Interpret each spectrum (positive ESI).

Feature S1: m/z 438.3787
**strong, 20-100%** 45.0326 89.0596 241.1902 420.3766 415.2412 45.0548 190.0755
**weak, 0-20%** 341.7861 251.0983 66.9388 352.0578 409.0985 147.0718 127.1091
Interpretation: By mass alone: 89.0596 C4H9O2+, 45.0326 C2H5O+. Commonly read as 89.0596 (polyethylene glycol unit), though other structures fit. tR 11.5 min.

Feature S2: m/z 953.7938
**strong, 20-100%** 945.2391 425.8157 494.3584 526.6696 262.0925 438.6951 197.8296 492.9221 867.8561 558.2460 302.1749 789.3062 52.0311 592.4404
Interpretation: The ion is C59H110KO6+. Another ion of the same compound would help confirm this. tR 11.5 min.

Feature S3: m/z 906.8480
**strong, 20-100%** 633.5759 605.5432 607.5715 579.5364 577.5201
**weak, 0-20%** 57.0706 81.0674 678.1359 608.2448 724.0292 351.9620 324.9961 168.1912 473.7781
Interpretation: The ion is C57H112NO6+. This scan alone may not settle the call. tR 11.5 min.

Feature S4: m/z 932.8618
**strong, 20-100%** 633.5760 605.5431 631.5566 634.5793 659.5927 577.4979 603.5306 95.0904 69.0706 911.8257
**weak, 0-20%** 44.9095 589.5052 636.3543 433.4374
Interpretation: The ion is C59H114NO6+. tR 11.6 min.

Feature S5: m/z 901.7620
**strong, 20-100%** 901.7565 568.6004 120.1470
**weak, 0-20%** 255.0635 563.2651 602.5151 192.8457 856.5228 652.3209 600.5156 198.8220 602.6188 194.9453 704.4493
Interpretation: The ion is C55H106KO6+. Another ion of the same compound would help confirm this. tR 11.6 min.

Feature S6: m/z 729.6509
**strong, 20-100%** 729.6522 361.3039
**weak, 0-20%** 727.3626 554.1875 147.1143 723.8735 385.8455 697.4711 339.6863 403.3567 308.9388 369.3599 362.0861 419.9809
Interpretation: Candidate ion formulas, none certain: C46H85N2O4+, score 0.13. tR 11.7 min.

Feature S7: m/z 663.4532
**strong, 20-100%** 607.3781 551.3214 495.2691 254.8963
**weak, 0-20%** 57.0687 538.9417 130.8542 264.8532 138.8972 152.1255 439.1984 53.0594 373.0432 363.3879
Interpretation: The ion is C42H64O4P+. Some main peaks are unassigned, so the spectrum may be mixed. tR 11.7 min.

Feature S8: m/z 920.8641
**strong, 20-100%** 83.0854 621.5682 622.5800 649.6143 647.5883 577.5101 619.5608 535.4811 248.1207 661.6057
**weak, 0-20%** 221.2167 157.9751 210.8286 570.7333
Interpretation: The ion is C58H114NO6+. tR 11.7 min.

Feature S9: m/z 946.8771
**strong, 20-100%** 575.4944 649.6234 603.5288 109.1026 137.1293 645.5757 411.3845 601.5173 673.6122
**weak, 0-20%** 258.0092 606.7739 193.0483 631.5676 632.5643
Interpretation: Tentative composition C60H116NO6+. tR 11.8 min.

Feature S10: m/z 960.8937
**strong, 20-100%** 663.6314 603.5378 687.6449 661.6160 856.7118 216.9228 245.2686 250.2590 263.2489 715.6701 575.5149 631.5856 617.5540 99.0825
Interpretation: The ion is C61H118NO6+. tR 11.9 min.

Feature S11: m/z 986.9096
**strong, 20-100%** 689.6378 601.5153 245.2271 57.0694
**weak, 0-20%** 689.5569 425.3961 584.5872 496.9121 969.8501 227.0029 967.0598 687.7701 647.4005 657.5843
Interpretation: The ion is C63H120NO6+. tR 11.9 min.

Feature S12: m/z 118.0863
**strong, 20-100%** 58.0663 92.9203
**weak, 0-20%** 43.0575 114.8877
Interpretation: The ion is C5H12NO2+. tR 11.9 min.

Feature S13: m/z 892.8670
**strong, 20-100%** 593.5831 [C39H77O3+] 619.5972
**weak, 0-20%** 605.5702 565.5703 426.8255 577.5065 355.0617 620.5823 375.1213 538.0602 784.7509 168.8324 871.6168 594.5244
Interpretation: Tentative composition C57H114NO5+. tR 11.9 min.

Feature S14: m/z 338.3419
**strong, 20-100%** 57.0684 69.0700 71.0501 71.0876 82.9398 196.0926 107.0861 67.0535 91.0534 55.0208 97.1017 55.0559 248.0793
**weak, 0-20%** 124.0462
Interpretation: Tentative composition C22H44NO+. tR 12.0 min.

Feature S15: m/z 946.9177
**strong, 20-100%** 649.6371 646.6589 673.6649 136.0648 647.6320 [C43H83O3+] 648.6298 [C42H82NO3+]
**weak, 0-20%** 97.0970 619.6152 645.6094 221.0846 811.5573 701.6560 842.1594 617.5880 [C41H77O3+]
Interpretation: Tentative composition C61H120NO5+. (p = 0.82). tR 12.0 min.

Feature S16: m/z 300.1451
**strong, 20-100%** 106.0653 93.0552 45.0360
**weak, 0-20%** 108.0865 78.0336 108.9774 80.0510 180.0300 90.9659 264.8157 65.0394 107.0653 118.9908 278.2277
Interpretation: By mass alone: 106.0653 C7H8N+, 93.0552 C3H9O3+, 78.0336 C5H4N+, 65.0394 C5H5+. Candidate ion formulas, none certain: C14H22NO6+, score 0.31. tR 12.1 min.

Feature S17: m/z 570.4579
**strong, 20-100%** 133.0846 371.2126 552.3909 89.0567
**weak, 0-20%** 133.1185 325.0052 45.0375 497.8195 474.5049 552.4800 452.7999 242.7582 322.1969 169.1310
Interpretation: Tentative composition C29H64NO9+. tR 12.3 min.

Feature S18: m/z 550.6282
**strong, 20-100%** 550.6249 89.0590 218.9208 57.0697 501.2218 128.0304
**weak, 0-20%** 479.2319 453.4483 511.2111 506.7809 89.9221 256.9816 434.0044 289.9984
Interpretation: By mass alone: 89.0590 C4H9O2+, 57.0697 C4H9+. Commonly read as 89.0590 (polyethylene glycol unit), though other structures fit. tR 12.4 min.

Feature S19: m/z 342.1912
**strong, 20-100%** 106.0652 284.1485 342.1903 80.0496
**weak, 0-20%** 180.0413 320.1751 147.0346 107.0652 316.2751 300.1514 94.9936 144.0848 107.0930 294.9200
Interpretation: By mass alone: 106.0652 C7H8N+, 80.0496 C5H6N+. Candidate ion formulas, none certain: C17H28NO6+, score 0.52. tR 12.5 min.

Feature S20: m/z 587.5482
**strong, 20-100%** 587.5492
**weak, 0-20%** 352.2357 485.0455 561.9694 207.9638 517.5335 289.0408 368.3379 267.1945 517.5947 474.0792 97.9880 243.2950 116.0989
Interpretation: Tentative composition C36H72N2NaO2+. Another ion of the same compound would help confirm this. tR 12.5 min.

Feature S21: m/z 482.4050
**strong, 20-100%** 45.0338 [C2H5O+] 89.0563
**weak, 0-20%** 454.0599 133.0894 298.9788 227.0592 177.1125 251.0612 380.8948 467.9459 152.9389 73.0639 472.7906 365.9550
Interpretation: Tentative composition C25H56NO7+. The call may need more than this one scan. (p = 0.72). tR 12.5 min.
Candidates for C25H52O7 [M+NH4]+, with the chance of each: CCCCCCCCCCCCCOCCOCCOCCOCCOCCOCCO, p=0.16; CCCCCCCCCCCC(C)OCCOCCOCCOCCOCCOCCO (in silico), p=0.03; none of these, p=0.81

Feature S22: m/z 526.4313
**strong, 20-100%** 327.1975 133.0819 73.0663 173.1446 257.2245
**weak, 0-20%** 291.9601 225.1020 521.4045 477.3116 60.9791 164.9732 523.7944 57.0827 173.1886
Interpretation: Tentative composition C27H60NO8+. This scan alone may not settle the call. Some main peaks are unassigned, so the spectrum may be mixed. tR 12.5 min.

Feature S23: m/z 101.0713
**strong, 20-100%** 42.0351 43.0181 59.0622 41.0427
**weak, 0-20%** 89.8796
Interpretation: Tentative composition C4H9N2O+. The call may need more than this one scan. tR 12.6 min.

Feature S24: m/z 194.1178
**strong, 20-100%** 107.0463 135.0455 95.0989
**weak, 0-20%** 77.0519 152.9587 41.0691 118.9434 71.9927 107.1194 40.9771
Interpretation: Tentative composition C11H16NO2+. Some main peaks are unassigned, so the spectrum may be mixed. tR 12.7 min.

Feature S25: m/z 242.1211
**strong, 20-100%** 93.0575 [C6H7N+•] 106.0636 66.0493 79.0518
**weak, 0-20%** 97.9721 192.8820 177.0264 64.0724 53.9207 86.0966 [C5H12N+]
Interpretation: Tentative composition C12H20NO2S+. This scan alone may not settle the call. (p = 0.72). tR 12.8 min.

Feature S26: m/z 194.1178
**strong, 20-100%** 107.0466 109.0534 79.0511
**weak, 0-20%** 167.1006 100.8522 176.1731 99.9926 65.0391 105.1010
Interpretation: The ion is C11H16NO2+. Some main peaks are unassigned, so the spectrum may be mixed. tR 13.5 min.

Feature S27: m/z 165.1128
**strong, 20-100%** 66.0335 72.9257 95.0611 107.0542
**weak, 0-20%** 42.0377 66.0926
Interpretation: By mass alone: 95.0611 C5H7N2+, 66.0335 C4H4N+. tR 13.6 min.

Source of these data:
Organism or sample type: Mus musculus
Preparation in this study: Plasma lipidomics by CSH column LC-QTOF (Agilent 6530B), positive mode, MS/MS of pooled samples.
Sample metadata: health: non-diabetic; strain: NOD; material: plasma; method: CSH lipidomics, positive mode, MS/MS, Agilent 6530B QTOF
Title: Metabolomics Workbench ST000075 - GNPS - Combined Metabolomics and Lipidomics of Type 1 Diabetes (QTOF)
